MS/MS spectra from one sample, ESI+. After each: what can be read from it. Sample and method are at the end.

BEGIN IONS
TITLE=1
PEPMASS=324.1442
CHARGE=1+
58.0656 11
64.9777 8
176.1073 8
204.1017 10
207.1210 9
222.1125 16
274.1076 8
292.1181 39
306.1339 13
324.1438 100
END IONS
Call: Ion formula probably C16H22NO6+. Retention 159 s.
Candidates for C16H21NO6 [M+H]+, with the chance of each: COC1OC2COC(c3ccccc3)OC2C(NC(C)=O)C1O (0.14) | COCCN1C(=O)CC(C(=O)O)C1c1ccc(OC)c(OC)c1 (0.04) | other (0.82)
Peak formulas, by exact mass: 58.0656 C3H8N+ | 176.1073 C11H14NO+ (loss of C5H8O5) | 204.1017 C12H14NO2+ (loss of C4H8O4) | 222.1125 C12H16NO3+ (loss of C4H6O3) | 274.1076 C15H16NO4+ (loss of CH6O2) | 292.1181 C15H18NO5+ (loss of CH4O) | 306.1339 C16H20NO5+ (loss of H2O) | 324.1438 C16H22NO6+ precursor

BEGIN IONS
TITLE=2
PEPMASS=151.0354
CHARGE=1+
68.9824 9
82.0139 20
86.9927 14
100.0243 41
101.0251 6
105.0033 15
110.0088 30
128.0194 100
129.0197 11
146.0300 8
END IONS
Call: Probably not a sample metabolite as such: magnesium adduct ion, MgC5H7N2O2+. Retention 160 s.

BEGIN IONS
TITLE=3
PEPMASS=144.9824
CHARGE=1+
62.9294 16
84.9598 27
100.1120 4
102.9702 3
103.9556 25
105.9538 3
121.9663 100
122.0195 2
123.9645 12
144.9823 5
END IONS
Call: Likely inorganic or metal-containing ion. Retention 161 s.

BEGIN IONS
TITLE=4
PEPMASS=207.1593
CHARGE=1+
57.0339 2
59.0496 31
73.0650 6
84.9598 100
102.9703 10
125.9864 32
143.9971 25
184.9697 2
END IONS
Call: Ion C10H23O4+, likely [M+H]+ of C10H22O4; structure open. Some main peaks are unassigned, so the spectrum may be mixed. Retention 161 s.

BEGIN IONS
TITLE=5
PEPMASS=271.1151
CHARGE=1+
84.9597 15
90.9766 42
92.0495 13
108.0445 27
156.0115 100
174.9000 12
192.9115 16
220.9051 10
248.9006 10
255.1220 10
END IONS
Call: Ion formula probably C11H20NaO6+. This ion alone may not settle the call. Some main peaks are unassigned, so the spectrum may be mixed. Retention 162 s.

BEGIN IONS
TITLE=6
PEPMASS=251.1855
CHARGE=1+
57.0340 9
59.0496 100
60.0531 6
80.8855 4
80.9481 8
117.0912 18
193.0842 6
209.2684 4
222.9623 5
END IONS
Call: [M+H]+ of C12H26O5; best candidate, uncertain: Tetrapropylene glycol, CC(O)COC(C)COC(C)COC(C)CO. Class: Organooxygen compounds. Retention 163 s.
Candidates for C12H26O5 [M+H]+, with the chance of each: Tetrapropylene glycol, CC(O)COC(C)COC(C)COC(C)CO (0.51) | CC(O)COCC(C)OC(C)COCC(C)O (0.07) | 1-[2-[2-(2-hydroxypropoxy)propoxy]propoxy]propan-2-ol, CC(O)COCC(C)OCC(C)OCC(C)O (0.06) | 3-[3-[3-(3-hydroxypropoxy)propoxy]propoxy]propan-1-ol, OCCCOCCCOCCCOCCCO (0.04) | other (0.32)
Peak formulas, by exact mass: 57.0340 C3H5O+ (loss of C9H22O4) | 59.0496 C3H7O+ (loss of C9H20O4) | 117.0912 C6H13O2+ (loss of C6H14O3)

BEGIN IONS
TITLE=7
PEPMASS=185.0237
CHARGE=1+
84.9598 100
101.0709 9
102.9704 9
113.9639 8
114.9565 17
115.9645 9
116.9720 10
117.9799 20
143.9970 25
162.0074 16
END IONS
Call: Likely inorganic or metal-containing ion. Retention 165 s.

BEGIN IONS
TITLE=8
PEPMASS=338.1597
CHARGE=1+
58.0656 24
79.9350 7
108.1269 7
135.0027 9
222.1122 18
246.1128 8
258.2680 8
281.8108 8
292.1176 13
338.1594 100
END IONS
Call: Ion formula probably C17H24NO6+. Retention 169 s.
Peak formulas, by exact mass: 58.0656 C3H8N+ | 222.1122 C12H16NO3+ (loss of C5H8O3) | 246.1128 C14H16NO3+ (loss of C3H8O3) | 292.1176 C15H18NO5+ (loss of C2H6O) | 338.1594 C17H24NO6+ precursor

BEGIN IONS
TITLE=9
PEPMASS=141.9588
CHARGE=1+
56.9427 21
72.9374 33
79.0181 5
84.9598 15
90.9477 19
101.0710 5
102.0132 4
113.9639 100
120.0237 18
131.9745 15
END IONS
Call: Likely inorganic or metal-containing ion. Retention 169 s.

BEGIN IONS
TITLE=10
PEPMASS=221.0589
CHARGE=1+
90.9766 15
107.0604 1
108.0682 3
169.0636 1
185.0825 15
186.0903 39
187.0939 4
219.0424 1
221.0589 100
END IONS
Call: Ion C10H10ClN4+, likely [M+H]+ of C10H9ClN4; structure open. Retention 171 s.
Candidates for C10H9ClN4 [M+H]+, with the chance of each: 4-N-(6-chloropyridazin-3-yl)benzene-1,4-diamine, Nc1ccc(Nc2ccc(Cl)nn2)cc1 (0.07) | Nc1ccc(Nc2nccc(Cl)n2)cc1 (in silico) (0.06) | 4-N-(5-chloropyrimidin-2-yl)benzene-1,4-diamine, Nc1ccc(Nc2ncc(Cl)cn2)cc1 (0.06) | other (0.81)
Peak formulas, by exact mass: 185.0825 C10H9N4+ (loss of HCl) | 186.0903 C10H10N4+• | 221.0589 C10H10ClN4+ precursor

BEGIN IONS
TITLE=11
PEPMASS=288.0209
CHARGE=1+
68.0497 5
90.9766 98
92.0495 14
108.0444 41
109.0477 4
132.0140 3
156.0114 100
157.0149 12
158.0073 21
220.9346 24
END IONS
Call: [M+H]+ of C10H10ClN3O3S; best candidate, uncertain: Cc1onc(NS(=O)(=O)c2ccc(N)cc2)c1Cl. Retention 172 s.

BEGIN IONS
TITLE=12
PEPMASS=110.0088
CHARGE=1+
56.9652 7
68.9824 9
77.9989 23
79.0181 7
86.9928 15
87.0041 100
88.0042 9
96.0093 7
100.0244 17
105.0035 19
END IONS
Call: Probably not a sample metabolite as such: magnesium adduct ion, MgC3H4NO2+. Retention 178 s.

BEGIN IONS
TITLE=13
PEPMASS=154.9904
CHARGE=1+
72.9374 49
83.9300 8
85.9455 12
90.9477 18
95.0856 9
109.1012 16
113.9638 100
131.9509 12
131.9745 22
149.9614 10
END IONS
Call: Likely inorganic or metal-containing ion. Retention 179 s.

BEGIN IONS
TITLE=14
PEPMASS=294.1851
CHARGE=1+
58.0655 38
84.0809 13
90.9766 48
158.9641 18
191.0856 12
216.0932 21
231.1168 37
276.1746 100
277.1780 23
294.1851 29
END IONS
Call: [M+H]+ of C20H23NO, probably E-10-Hydroxyamitriptyline, CN(C)CCC=C1c2ccccc2CC(O)c2ccccc21. Class: Dibenzocycloheptenes. Retention 181 s.
Candidates for C20H23NO [M+H]+, with the chance of each: E-10-Hydroxyamitriptyline, CN(C)CCC=C1c2ccccc2CC(O)c2ccccc21 (0.71) | CN(C)CCCC1(O)c2ccccc2C=Cc2ccccc21 (0.05) | other (0.24)
Peak formulas, by exact mass: 58.0655 C3H8N+ dimethyliminium | 84.0809 C5H10N+ | 191.0856 C15H11+ (loss of C5H13NO) | 216.0932 C17H12+• | 231.1168 C18H15+ (loss of C2H9NO) | 276.1746 C20H22N+ (loss of H2O) | 294.1851 C20H24NO+ precursor

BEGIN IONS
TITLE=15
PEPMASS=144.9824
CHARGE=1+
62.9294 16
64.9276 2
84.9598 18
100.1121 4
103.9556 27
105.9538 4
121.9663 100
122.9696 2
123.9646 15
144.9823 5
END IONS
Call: Likely inorganic or metal-containing ion. Retention 181 s.

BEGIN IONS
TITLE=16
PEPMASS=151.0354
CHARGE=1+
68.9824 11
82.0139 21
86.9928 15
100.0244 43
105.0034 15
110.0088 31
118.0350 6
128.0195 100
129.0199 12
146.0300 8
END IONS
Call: Probably not a sample metabolite as such: magnesium adduct ion, MgC5H7N2O2+. Retention 182 s.

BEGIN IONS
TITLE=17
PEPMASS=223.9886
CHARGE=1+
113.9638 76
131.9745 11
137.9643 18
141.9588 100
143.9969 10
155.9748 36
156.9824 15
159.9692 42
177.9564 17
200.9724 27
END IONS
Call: Likely inorganic or metal-containing ion. Retention 183 s.

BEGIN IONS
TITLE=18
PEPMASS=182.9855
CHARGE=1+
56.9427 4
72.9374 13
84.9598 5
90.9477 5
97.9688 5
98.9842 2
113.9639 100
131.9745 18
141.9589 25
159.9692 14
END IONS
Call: Likely inorganic or metal-containing ion. Retention 187 s.

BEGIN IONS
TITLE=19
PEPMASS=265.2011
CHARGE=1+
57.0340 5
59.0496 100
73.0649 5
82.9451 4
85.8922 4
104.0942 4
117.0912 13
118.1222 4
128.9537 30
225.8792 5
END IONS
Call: Formula candidates: C13H29O5+, score 0.69. Top candidate: [M+H]+ of C13H28O5. Under C13H29O5+: fragment formulas: 117.0912 C6H13O2+, 73.0649 C4H9O+, 59.0496 C3H7O+, 57.0340 C3H5O+. Retention 189 s.

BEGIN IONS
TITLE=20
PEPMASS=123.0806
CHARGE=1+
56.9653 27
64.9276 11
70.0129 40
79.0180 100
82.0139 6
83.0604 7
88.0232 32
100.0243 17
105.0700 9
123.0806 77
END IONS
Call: Ion C8H11O+, likely [M+H]+ of C8H10O; structure open. Retention 189 s.

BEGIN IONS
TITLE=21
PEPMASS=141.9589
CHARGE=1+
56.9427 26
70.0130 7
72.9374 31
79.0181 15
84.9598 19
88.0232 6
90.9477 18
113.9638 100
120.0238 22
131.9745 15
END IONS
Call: Likely inorganic or metal-containing ion. Retention 191 s.

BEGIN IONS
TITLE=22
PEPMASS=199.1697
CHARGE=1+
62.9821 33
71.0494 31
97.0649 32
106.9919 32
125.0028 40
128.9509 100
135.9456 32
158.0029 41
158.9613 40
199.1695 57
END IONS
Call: Ion C12H23O2+, likely [M+H]+ of C12H22O2; structure open. Some main peaks are unassigned, so the spectrum may be mixed. Retention 192 s.

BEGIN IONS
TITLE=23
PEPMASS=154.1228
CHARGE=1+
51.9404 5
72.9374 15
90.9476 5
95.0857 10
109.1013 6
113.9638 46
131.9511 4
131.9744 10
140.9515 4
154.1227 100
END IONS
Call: Likely inorganic or metal-containing ion. Retention 194 s.

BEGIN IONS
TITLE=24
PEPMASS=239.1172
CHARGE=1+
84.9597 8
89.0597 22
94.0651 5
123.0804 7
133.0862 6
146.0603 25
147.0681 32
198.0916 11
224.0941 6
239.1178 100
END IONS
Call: Composition C15H15N2O+; not identified further. This scan alone may not settle the call. Retention 194 s.
Peak formulas, by exact mass: 94.0651 C6H8N+ (loss of C9H7NO) | 123.0804 C8H11O+ (loss of C7H4N2) | 146.0603 C9H8NO+ (loss of C6H7N) | 147.0681 C9H9NO+• | 198.0916 C13H12NO+ (loss of C2H3N) | 224.0941 C14H12N2O+• | 239.1178 C15H15N2O+ precursor

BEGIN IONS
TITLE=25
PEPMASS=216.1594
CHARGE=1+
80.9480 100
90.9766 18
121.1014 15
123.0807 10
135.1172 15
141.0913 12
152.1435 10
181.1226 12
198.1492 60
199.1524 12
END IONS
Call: Composition C11H22NO3+; not identified further. Some main peaks are unassigned, so the spectrum may be mixed. Retention 195 s.

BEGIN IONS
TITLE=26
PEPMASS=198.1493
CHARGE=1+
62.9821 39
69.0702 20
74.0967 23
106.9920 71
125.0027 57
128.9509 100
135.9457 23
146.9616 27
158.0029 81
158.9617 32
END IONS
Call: Ion formula probably C11H20NO2+. This ion alone may not settle the call. Some main peaks are unassigned, so the spectrum may be mixed. Retention 195 s.

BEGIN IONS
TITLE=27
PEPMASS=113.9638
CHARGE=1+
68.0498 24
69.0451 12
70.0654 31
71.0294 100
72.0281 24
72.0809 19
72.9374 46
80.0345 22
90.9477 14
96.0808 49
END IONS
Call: No annotation. Retention 196 s.

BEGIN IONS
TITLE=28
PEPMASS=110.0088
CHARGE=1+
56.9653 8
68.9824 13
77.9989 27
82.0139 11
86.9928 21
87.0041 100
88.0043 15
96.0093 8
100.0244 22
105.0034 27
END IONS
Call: Probably not a sample metabolite as such: magnesium adduct ion, MgC3H4NO2+. Retention 200 s.

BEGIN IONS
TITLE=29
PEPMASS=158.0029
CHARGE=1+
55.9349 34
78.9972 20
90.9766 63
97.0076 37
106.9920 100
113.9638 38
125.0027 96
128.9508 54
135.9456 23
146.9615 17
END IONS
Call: Unknown. Retention 202 s.

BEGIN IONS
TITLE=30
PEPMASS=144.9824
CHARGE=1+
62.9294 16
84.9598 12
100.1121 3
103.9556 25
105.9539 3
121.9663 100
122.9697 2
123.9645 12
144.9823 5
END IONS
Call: Likely inorganic or metal-containing ion. Retention 202 s.

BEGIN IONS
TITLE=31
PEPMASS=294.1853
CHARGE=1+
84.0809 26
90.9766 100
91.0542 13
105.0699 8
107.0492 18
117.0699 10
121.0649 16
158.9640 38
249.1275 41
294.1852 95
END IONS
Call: Ion C20H24NO+, likely [M+H]+ of C20H23NO; structure open. Retention 203 s.

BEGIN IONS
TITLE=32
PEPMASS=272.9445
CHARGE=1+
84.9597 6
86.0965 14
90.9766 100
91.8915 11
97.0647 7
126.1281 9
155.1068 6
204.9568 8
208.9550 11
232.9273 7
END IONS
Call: Likely inorganic or metal-containing ion. Retention 207 s.

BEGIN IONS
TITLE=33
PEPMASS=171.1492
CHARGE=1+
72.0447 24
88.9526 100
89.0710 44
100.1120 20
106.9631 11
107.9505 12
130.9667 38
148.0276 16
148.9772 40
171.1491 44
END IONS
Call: Ion formula probably C9H19N2O+. Some main peaks are unassigned, so the spectrum may be mixed. Retention 208 s.

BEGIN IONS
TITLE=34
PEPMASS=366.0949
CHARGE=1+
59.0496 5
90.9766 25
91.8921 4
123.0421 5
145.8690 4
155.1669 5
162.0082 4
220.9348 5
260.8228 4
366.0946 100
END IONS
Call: Ion formula probably C18H17NNaO6+. This ion alone may not settle the call. Retention 209 s.

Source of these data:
Instrument: Q Exactive
Preparation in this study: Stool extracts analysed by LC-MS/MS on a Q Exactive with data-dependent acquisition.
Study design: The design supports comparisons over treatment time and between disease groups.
This injection: run type: pooled QC
Dataset: Untargeted Metabolomics Samples UCSD
